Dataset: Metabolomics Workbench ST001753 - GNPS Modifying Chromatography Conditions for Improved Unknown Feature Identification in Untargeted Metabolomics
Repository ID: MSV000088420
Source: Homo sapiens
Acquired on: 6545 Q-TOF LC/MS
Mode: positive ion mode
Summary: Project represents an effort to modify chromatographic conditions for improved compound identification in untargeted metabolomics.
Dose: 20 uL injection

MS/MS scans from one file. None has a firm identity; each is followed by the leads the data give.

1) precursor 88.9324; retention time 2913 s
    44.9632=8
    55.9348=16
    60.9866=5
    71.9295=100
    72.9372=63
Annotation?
Likely inorganic or metal-containing ion. Confidence 0.80.

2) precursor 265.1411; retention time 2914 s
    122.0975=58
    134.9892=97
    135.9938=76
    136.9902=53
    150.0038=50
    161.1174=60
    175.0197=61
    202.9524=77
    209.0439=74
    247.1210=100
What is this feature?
By mass alone: 161.1174 C8H17O3+.

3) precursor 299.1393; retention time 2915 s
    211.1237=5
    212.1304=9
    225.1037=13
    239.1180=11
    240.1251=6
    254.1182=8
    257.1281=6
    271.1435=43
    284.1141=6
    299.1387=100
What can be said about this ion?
Mass differences fit CO to 271.1435, C2H2O to 257.1281, CH3NO to 254.1182, C2H4O2 to 239.1180.

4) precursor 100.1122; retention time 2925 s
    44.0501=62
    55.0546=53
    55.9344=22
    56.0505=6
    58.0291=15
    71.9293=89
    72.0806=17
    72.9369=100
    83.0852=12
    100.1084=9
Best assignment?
Ion C6H14N+, likely [M+H]+ of C6H13N; structure open. Much of the strong signal is not assigned to this ion.

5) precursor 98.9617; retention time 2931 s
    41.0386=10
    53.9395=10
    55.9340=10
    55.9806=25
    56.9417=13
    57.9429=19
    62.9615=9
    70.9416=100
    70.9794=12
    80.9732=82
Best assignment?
Likely inorganic or metal-containing ion. Confidence 0.80.

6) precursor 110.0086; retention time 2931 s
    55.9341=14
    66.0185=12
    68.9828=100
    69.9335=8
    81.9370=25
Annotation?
Likely inorganic or metal-containing ion. Confidence 0.80.

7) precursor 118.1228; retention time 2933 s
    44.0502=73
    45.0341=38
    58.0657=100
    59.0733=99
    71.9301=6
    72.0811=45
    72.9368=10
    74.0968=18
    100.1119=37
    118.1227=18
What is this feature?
Likely N,N-Diethylethanolamine, CCN(CC)CCO (C6H15NO, [M+H]+). Confidence 0.80.
Ranked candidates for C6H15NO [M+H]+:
- 0.80 N,N-Diethylethanolamine, CCN(CC)CCO
- 0.20 none of these
Annotated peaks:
- 118.1227 precursor
- 100.1119 C6H14N+
- 74.0968 C4H12N+
- 72.0811 C4H10N+
- 58.0657 C3H8N+
- 45.0341 C2H5O+
- 44.0502 C2H6N+

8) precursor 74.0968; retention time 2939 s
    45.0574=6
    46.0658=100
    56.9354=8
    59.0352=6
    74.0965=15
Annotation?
Best ion formula, uncertain: C4H12N+. Confidence 0.50.
Annotated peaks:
- 74.0965 precursor
- 46.0658 C2H8N+

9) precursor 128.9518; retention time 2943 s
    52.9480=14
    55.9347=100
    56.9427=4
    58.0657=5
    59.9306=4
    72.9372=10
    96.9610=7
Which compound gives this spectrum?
Likely inorganic or metal-containing ion. Confidence 0.80.

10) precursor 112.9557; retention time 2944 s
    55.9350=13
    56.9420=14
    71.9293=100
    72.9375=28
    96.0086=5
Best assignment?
Likely inorganic or metal-containing ion. Confidence 0.80.

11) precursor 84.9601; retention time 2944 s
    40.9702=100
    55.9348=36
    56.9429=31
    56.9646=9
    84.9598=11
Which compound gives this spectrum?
Likely inorganic or metal-containing ion. Confidence 0.80.

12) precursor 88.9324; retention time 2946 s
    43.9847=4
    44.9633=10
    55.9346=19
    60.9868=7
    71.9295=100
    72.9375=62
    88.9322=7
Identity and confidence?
Likely inorganic or metal-containing ion. Confidence 0.80.

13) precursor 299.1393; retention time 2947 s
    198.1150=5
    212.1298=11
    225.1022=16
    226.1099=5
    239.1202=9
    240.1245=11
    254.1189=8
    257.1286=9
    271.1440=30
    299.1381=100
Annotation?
Composition C17H19N2O3+; not identified further. This scan alone may not settle the call. Confidence 0.94.
Annotated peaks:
- 299.1381 precursor
- 271.1440 C16H19N2O2+
- 257.1286 C15H17N2O2+
- 226.1099 C14H14N2O+•
- 225.1022 C14H13N2O+
- 212.1298 C14H16N2+•
- 198.1150 C13H14N2+•

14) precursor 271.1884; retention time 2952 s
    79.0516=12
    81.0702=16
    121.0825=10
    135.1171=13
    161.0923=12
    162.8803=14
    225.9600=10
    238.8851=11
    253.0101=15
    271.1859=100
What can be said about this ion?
No annotation.

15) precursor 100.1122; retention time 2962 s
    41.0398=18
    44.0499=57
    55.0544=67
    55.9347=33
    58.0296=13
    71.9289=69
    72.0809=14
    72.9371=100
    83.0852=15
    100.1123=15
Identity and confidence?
Ion C6H14N+, likely [M+H]+ of C6H13N; structure open. Much of the strong signal is not assigned to this ion.

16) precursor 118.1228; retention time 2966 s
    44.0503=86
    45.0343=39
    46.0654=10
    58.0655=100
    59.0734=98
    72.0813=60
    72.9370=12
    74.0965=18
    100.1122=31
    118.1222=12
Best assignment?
Likely N,N-Diethylethanolamine, CCN(CC)CCO (C6H15NO, [M+H]+). Confidence 0.80.
Ranked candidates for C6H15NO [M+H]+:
- 0.80 N,N-Diethylethanolamine, CCN(CC)CCO
- 0.20 none of these
Annotated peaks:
- 118.1222 precursor
- 100.1122 C6H14N+
- 74.0965 C4H12N+
- 72.0813 C4H10N+
- 58.0655 C3H8N+
- 46.0654 C2H8N+
- 45.0343 C2H5O+
- 44.0503 C2H6N+

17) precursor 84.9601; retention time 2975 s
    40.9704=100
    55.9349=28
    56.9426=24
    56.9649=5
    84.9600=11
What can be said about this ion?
Likely inorganic or metal-containing ion. Confidence 0.80.

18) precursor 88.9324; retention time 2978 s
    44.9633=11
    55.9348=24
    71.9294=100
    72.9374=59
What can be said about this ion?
Likely inorganic or metal-containing ion. Confidence 0.80.

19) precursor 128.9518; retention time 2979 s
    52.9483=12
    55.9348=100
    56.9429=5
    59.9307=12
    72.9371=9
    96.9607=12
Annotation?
Likely inorganic or metal-containing ion. Confidence 0.80.

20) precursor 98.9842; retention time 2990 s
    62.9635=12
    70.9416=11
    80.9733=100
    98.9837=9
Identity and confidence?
Likely inorganic or metal-containing ion. Confidence 0.80.

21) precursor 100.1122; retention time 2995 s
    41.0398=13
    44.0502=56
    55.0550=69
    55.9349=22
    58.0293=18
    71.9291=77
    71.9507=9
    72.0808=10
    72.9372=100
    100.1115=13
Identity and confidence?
Ion C6H14N+, likely [M+H]+ of C6H13N; structure open. Much of the strong signal is not assigned to this ion.

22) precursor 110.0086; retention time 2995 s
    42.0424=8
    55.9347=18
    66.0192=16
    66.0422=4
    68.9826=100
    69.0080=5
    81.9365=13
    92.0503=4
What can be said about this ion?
Likely inorganic or metal-containing ion. Confidence 0.80.

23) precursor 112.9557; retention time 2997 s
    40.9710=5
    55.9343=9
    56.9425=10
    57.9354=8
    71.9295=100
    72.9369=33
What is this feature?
Likely inorganic or metal-containing ion. Confidence 0.80.

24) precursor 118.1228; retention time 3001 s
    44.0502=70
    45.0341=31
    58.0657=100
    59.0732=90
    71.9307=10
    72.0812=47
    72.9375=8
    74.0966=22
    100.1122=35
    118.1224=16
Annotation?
Likely N,N-Diethylethanolamine, CCN(CC)CCO (C6H15NO, [M+H]+). Likely class: Organonitrogen compounds. Confidence 0.80.
Ranked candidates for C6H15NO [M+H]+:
- 0.80 N,N-Diethylethanolamine, CCN(CC)CCO
- 0.20 none of these
Annotated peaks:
- 118.1224 precursor
- 100.1122 C6H14N+
- 74.0966 C4H12N+
- 72.0812 C4H10N+
- 58.0657 C3H8N+
- 45.0341 C2H5O+
- 44.0502 C2H6N+

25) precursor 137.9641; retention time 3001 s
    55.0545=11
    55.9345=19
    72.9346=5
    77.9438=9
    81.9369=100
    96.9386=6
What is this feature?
Likely inorganic or metal-containing ion. Confidence 0.80.

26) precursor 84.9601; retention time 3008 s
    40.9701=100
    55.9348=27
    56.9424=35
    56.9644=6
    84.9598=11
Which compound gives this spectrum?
Likely inorganic or metal-containing ion. Confidence 0.80.

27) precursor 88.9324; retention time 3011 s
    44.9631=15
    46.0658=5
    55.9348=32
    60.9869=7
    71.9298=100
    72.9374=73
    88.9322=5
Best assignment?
Likely inorganic or metal-containing ion. Confidence 0.80.

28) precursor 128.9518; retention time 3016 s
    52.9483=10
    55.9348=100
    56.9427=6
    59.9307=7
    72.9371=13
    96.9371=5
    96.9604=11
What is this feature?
Likely inorganic or metal-containing ion. Confidence 0.80.

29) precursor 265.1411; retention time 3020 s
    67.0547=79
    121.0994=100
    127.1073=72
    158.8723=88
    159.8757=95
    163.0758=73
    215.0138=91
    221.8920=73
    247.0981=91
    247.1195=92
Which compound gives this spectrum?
Best ion formula, uncertain: C13H22NaO4+. Much of the strong signal is not assigned to this ion.

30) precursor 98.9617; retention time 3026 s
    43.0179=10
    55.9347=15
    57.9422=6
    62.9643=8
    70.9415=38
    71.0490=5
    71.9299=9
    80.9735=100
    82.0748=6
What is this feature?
Likely inorganic or metal-containing ion. Confidence 0.80.

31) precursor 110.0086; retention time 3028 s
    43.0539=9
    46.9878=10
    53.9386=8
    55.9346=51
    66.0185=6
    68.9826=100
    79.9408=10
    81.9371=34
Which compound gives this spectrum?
Likely inorganic or metal-containing ion. Confidence 0.80.

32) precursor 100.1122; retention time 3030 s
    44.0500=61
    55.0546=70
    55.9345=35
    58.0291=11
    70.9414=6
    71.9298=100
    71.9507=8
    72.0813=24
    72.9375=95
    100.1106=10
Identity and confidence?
Ion C6H14N+, likely [M+H]+ of C6H13N; structure open. Much of the strong signal is not assigned to this ion.

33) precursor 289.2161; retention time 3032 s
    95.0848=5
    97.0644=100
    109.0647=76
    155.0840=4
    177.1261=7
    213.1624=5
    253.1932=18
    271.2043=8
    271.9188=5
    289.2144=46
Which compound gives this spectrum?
[M+H]+ of C19H28O2; best candidate, uncertain: Testosterone, CC12CCC(=O)C=C1CCC1C2CCC2(C)C(O)CCC12. Likely class: Steroids and steroid derivatives. Confidence 0.61.
Ranked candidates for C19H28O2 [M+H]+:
- 0.61 Testosterone, CC12CCC(=O)C=C1CCC1C2CCC2(C)C(O)CCC12
- 0.04 CC1CC2C(CCC3=CC(=O)CCC32C)C2CCC(O)C12
- 0.35 none of these
Annotated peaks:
- 289.2144 precursor
- 109.0647 C7H9O+
- 97.0644 C6H9O+
- 95.0848 C7H11+

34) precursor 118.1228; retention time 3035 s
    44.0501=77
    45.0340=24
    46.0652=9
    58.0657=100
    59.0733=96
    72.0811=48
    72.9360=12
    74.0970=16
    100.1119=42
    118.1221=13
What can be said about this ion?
Likely N,N-Diethylethanolamine, CCN(CC)CCO (C6H15NO, [M+H]+). Confidence 0.80.
Ranked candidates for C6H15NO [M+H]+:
- 0.80 N,N-Diethylethanolamine, CCN(CC)CCO
- 0.20 none of these
Annotated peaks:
- 118.1221 precursor
- 100.1119 C6H14N+
- 74.0970 C4H12N+
- 72.0811 C4H10N+
- 58.0657 C3H8N+
- 46.0652 C2H8N+
- 45.0340 C2H5O+
- 44.0501 C2H6N+
